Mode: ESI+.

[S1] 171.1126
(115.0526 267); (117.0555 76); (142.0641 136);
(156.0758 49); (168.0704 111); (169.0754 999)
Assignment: Ion formula probably C8H15N2O2+. Some main peaks are unassigned, so the spectrum may be mixed. Elutes at 181 s.

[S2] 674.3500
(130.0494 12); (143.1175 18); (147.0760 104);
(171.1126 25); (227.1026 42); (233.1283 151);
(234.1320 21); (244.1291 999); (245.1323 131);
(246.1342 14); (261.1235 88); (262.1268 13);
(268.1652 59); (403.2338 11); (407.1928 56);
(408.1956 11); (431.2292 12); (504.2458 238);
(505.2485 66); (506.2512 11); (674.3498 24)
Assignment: Tentatively CC(N)C(=O)NC(C(=O)N1CCCC1C(=O)NC(Cc1ccc(O)cc1)C(=O)N1CCCC1C(=O)NC(CCC(N)=O)C(=O)O)C(C)C or a related isomer (C32H47N7O9, [M+H]+). Elutes at 177 s.
Annotated peaks: 674.3498 C32H48N7O9+ (precursor); 268.1652 C13H22N3O3+; 261.1235 C14H17N2O3+; 233.1283 C13H17N2O2+; 147.0760 C5H11N2O3+
Structure candidates for C32H47N7O9 [M+H]+, most likely first: CC(N)C(=O)NC(C(=O)N1CCCC1C(=O)NC(Cc1ccc(O)cc1)C(=O)N1CCCC1C(=O)NC(CCC(N)=O)C(=O)O)C(C)C, p=51%; something else, p=49%

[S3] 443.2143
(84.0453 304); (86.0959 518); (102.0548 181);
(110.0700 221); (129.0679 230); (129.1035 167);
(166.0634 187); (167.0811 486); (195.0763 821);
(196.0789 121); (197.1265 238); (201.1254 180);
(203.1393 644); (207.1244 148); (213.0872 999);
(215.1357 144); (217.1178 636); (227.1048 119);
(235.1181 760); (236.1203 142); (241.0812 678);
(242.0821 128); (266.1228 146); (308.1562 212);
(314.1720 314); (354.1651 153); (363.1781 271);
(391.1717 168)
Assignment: Ion formula probably C19H31N4O8+. Elutes at 164 s.
Annotated peaks: 354.1651 C16H24N3O6+; 266.1228 C10H20NO7+; 241.0812 C10H13N2O5+; 227.1048 C15H15O2+; 217.1178 C9H17N2O4+; 213.0872 C9H13N2O4+; 203.1393 C9H19N2O3+; 201.1254 C14H17O+; 197.1265 C10H17N2O2+; 195.0763 C9H11N2O3+; 167.0811 C8H11N2O2+; 166.0634 C12H8N+; 129.0679 C10H9+; 110.0700 C5H8N3+; 102.0548 C4H8NO2+; 86.0959 C5H12N+; 84.0453 C4H6NO+

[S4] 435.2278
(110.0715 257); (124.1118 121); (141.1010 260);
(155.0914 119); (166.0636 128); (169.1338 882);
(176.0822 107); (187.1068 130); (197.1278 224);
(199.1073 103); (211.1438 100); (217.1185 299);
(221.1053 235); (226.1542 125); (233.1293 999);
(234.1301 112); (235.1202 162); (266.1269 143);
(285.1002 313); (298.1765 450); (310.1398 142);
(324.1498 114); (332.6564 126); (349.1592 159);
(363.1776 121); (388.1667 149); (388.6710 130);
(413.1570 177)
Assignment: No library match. Tentative formulas, best first: C26H31N2O4+ 0.47. Low-mass fragments fit 169.1338 C9H17N2O+, 124.1118 C8H14N+. Elutes at 169 s.

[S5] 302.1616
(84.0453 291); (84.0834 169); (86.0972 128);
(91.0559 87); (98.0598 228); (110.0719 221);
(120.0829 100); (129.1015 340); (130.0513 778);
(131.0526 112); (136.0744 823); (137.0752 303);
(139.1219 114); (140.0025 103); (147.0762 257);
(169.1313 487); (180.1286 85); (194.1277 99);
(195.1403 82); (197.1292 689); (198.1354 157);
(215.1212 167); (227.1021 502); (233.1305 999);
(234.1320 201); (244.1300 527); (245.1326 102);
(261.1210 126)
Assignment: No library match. Formula: undetermined. Low-mass fragments fit 86.0972 C5H12N+, 84.0453 C4H6NO+. Commonly read as 84.0453 (glutamate or glutamine fragment), though other structures fit. Elutes at 165 s.

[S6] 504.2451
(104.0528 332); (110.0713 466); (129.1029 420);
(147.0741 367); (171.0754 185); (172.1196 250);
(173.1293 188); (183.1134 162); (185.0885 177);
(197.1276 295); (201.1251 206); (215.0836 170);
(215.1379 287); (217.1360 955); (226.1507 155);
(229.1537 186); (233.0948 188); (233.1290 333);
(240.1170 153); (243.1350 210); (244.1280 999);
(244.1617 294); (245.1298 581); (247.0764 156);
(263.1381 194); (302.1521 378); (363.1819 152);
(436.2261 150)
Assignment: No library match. Formula: undetermined. Low-mass fragments fit 129.1029 C6H13N2O+. Elutes at 180 s.

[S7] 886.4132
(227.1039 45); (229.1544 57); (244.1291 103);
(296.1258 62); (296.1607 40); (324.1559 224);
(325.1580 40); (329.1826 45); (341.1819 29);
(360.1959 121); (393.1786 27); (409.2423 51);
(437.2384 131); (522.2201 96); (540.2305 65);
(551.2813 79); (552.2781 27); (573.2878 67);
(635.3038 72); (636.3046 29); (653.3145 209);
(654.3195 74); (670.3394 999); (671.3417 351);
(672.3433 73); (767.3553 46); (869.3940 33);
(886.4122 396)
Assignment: Ion C37H60N9O16+, likely [M+H]+ of C37H59N9O16; structure open. Elutes at 182 s.
Annotated peaks: 886.4122 C37H60N9O16+ (precursor); 767.3553 C33H51N8O13+; 229.1544 C11H21N2O3+

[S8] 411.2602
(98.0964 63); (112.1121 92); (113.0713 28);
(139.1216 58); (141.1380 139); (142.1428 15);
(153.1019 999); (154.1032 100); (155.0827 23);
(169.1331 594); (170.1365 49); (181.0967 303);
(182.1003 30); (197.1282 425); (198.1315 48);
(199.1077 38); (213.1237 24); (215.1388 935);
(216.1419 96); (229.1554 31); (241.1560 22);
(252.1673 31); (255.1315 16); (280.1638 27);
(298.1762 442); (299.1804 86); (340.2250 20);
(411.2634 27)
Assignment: Ion C20H35N4O5+, likely [M+H]+ of C20H34N4O5; structure open. Elutes at 188 s.
Annotated peaks: 215.1388 C10H19N2O3+; 197.1282 C10H17N2O2+; 181.0967 C9H13N2O2+; 169.1331 C9H17N2O+; 153.1019 C8H13N2O+; 141.1380 C8H17N2+; 139.1216 C8H15N2+; 112.1121 C7H14N+; 98.0964 C6H12N+

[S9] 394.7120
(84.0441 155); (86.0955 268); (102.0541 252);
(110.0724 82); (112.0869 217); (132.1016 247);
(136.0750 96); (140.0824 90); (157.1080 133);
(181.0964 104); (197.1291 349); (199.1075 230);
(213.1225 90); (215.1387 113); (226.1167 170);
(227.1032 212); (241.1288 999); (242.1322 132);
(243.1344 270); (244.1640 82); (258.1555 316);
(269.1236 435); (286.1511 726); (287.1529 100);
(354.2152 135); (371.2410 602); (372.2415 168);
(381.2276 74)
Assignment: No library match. Formula: undetermined. Low-mass fragments fit 102.0541 C4H8NO2+, 86.0955 C5H12N+, 84.0441 C4H6NO+. Commonly read as 86.0955 (leucine or isoleucine immonium), 84.0441 (glutamate or glutamine fragment), though other structures fit. Elutes at 191 s.

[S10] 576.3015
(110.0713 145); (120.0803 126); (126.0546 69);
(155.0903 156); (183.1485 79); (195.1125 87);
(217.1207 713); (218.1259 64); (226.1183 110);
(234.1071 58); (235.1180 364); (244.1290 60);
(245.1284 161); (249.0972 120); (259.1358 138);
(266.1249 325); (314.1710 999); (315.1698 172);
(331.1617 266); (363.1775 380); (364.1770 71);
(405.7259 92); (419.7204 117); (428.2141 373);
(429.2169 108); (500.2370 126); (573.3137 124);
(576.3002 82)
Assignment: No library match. Formula: undetermined. Low-mass fragments fit 120.0803 C8H10N+. Elutes at 177 s.

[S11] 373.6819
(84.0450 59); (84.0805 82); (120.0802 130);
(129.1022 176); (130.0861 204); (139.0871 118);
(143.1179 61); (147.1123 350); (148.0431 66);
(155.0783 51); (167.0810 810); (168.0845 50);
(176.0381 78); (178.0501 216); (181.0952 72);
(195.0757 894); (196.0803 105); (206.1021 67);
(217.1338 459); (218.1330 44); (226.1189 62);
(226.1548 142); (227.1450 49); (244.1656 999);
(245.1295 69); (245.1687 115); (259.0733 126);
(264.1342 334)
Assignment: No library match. Formula: undetermined. Low-mass fragments fit 139.0871 C7H11N2O+, 120.0802 C8H10N+, 84.0805 C5H10N+, 84.0450 C4H6NO+. Elutes at 194 s.

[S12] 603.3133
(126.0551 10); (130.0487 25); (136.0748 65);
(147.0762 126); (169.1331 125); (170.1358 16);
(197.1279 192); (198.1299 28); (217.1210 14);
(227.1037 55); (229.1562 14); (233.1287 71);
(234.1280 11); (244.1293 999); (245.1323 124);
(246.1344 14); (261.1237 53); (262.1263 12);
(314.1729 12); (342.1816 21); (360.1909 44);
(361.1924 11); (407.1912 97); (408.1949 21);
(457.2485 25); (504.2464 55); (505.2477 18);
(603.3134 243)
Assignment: [M+H]+ of C29H42N6O8; probably CC(C)C(N)C(=O)N1CCCC1C(=O)NC(Cc1ccc(O)cc1)C(=O)N1CCCC1C(=O)NC(CCC(N)=O)C(=O)O or a near isomer. Likely class: Polypeptides. Elutes at 164 s.
Annotated peaks: 603.3134 C29H43N6O8+ (precursor); 261.1237 C14H17N2O3+; 233.1287 C13H17N2O2+; 197.1279 C10H17N2O2+; 169.1331 C9H17N2O+; 147.0762 C5H11N2O3+; 136.0748 C8H10NO+
Structure candidates for C29H42N6O8 [M+H]+, most likely first: CC(C)C(N)C(=O)N1CCCC1C(=O)NC(Cc1ccc(O)cc1)C(=O)N1CCCC1C(=O)NC(CCC(N)=O)C(=O)O, p=78%; something else, p=22%

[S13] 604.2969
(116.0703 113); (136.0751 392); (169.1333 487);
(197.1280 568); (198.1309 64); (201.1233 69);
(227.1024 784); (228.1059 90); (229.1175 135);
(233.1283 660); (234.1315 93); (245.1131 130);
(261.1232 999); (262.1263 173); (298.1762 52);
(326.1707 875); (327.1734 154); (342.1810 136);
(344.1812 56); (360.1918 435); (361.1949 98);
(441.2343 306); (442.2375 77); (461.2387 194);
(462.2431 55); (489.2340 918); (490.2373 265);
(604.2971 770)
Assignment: [M+H]+ of C29H41N5O9; probably beta-casochemotide-1, CC(C)C(NC(=O)C1CCCN1C(=O)C(N)Cc1ccc(O)cc1)C(=O)NC(CCC(=O)O)C(=O)N1CCCC1C(=O)O or a near isomer. Likely class: Polypeptides. Elutes at 189 s.
Annotated peaks: 604.2971 C29H42N5O9+ (precursor); 489.2340 C24H33N4O7+; 342.1810 C19H24N3O3+; 261.1232 C14H17N2O3+; 245.1131 C10H17N2O5+; 233.1283 C13H17N2O2+; 229.1175 C10H17N2O4+; 227.1024 C10H15N2O4+; 201.1233 C9H17N2O3+; 197.1280 C10H17N2O2+; 169.1333 C9H17N2O+; 136.0751 C8H10NO+; 116.0703 C5H10NO2+
Structure candidates for C29H41N5O9 [M+H]+, most likely first: beta-casochemotide-1, CC(C)C(NC(=O)C1CCCN1C(=O)C(N)Cc1ccc(O)cc1)C(=O)NC(CCC(=O)O)C(=O)N1CCCC1C(=O)O, p=74%; something else, p=26%

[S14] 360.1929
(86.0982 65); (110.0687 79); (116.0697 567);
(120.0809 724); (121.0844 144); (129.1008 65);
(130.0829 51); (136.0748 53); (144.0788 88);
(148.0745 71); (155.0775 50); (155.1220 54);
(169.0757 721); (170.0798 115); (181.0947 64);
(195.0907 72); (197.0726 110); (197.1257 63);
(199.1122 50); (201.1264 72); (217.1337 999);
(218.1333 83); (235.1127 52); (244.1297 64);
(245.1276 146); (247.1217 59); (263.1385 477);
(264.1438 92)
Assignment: Tentatively Pro-Phe-Pro, O=C(NC(Cc1ccccc1)C(=O)N1CCCC1C(=O)O)C1CCCN1 or a related isomer (C19H25N3O4, [M+H]+). Elutes at 176 s.
Annotated peaks: 263.1385 C14H19N2O3+; 247.1217 C17H15N2+; 245.1276 C14H17N2O2+; 244.1297 C10H18N3O4+; 217.1337 C13H17N2O+; 201.1264 C14H17O+; 199.1122 C14H15O+; 197.1257 C10H17N2O2+; 195.0907 C13H11N2+; 181.0947 C9H13N2O2+; 169.0757 C11H9N2+; 148.0745 C9H10NO+; 144.0788 C10H10N+; 136.0748 C8H10NO+; 129.1008 C6H13N2O+; 120.0809 C8H10N+; 116.0697 C5H10NO2+
Structure candidates for C19H25N3O4 [M+H]+, most likely first: Pro-Phe-Pro, O=C(NC(Cc1ccccc1)C(=O)N1CCCC1C(=O)O)C1CCCN1, p=37%; Phe-Pro-Pro, NC(Cc1ccccc1)C(=O)N1CCCC1C(=O)N1CCCC1C(=O)O, p=7%; Pro-Pro-Phe, O=C(O)C(Cc1ccccc1)NC(=O)C1CCCN1C(=O)C1CCCN1, p=3%; something else, p=53%

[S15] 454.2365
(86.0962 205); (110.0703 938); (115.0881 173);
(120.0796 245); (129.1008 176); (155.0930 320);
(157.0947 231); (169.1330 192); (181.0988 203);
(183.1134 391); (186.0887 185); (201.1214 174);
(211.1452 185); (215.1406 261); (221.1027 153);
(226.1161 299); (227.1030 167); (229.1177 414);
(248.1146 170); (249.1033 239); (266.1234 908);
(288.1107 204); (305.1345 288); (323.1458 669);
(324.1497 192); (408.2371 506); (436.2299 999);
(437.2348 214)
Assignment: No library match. Formula: undetermined. Low-mass fragments fit 86.0962 C5H12N+. Commonly read as 86.0962 (leucine or isoleucine immonium), though other structures fit. Elutes at 187 s.

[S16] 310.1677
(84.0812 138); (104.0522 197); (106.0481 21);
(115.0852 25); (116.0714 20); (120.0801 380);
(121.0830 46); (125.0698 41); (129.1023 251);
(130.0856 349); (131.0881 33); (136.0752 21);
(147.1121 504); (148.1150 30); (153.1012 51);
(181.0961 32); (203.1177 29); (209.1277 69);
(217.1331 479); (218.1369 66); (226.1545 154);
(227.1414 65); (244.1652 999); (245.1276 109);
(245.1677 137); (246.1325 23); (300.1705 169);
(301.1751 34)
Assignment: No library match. Formula: undetermined. Low-mass fragments fit 120.0801 C8H10N+, 84.0812 C5H10N+. Commonly read as 120.0801 (phenylalanine immonium), though other structures fit. Elutes at 189 s.

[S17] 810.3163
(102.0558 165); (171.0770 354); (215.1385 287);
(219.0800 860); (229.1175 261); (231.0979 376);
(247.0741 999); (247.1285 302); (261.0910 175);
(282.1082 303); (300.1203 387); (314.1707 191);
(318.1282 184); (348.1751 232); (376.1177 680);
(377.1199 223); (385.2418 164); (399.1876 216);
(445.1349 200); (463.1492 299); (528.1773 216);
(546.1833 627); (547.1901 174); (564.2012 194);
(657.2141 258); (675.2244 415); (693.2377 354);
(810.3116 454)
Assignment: Ion formula probably C31H52N7O16S+. Elutes at 172 s.
Annotated peaks: 810.3116 C31H52N7O16S+ (precursor); 215.1385 C10H19N2O3+; 171.0770 C7H11N2O3+; 102.0558 C4H8NO2+
Structure candidates for C31H51N7O16S [M+H]+, most likely first: CSCCC(NC(=O)C(N)CC(=O)O)C(=O)NC(CCC(=O)O)C(=O)NC(CO)C(=O)NC(C(=O)NC(CCC(=O)O)C(=O)NC(C(=O)O)C(C)C)C(C)O (in silico), p=12%; something else, p=88%

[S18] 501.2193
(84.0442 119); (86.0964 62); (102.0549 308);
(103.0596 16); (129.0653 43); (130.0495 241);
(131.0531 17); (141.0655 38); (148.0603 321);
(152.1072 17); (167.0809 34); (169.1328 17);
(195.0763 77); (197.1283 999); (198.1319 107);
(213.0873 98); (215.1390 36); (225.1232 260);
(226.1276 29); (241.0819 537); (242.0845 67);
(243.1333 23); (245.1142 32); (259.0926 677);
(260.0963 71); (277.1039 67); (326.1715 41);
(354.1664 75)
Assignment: Ion C21H33N4O10+, likely [M+H]+ of C21H32N4O10; structure open. Likely class: Polypeptides. Elutes at 171 s.
Annotated peaks: 259.0926 C10H15N2O6+; 241.0819 C10H13N2O5+; 225.1232 C11H17N2O3+; 213.0873 C9H13N2O4+; 197.1283 C10H17N2O2+; 195.0763 C9H11N2O3+; 148.0603 C5H10NO4+; 130.0495 C5H8NO3+; 129.0653 C5H9N2O2+; 102.0549 C4H8NO2+; 86.0964 C5H12N+; 84.0442 C4H6NO+
Structure candidates for C21H32N4O10 [M+H]+, most likely first: CC(C)CC(NC(=O)C1CCC(=O)N1)C(=O)NC(CCC(=O)O)C(=O)NC(CCC(=O)O)C(=O)O (in silico), p=8%; CCC(C)C(NC(=O)C1CCC(=O)N1)C(=O)NC(CCC(=O)O)C(=O)NC(CCC(=O)O)C(=O)O (in silico), p=7%; something else, p=85%

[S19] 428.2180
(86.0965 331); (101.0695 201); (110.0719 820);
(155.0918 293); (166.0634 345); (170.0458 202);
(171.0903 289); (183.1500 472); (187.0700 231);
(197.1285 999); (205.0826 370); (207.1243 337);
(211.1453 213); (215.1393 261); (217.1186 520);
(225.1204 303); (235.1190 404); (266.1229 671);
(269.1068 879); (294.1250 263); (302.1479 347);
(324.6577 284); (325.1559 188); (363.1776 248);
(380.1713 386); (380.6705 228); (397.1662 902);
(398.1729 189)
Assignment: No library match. Formula: undetermined. Low-mass fragments fit 101.0695 C4H9N2O+, 86.0965 C5H12N+. Commonly read as 86.0965 (leucine or isoleucine immonium), though other structures fit. Elutes at 173 s.

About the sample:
Organism or sample type: Staphylococcus aureus
Mass spectrometer: impact
Study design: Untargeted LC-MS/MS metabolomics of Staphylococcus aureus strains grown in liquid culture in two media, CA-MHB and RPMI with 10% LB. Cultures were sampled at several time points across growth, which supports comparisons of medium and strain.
Time: 4.0 h
Method: positive polarity, MS2
Medium: CA-MHB
Strain: TCH1516
Data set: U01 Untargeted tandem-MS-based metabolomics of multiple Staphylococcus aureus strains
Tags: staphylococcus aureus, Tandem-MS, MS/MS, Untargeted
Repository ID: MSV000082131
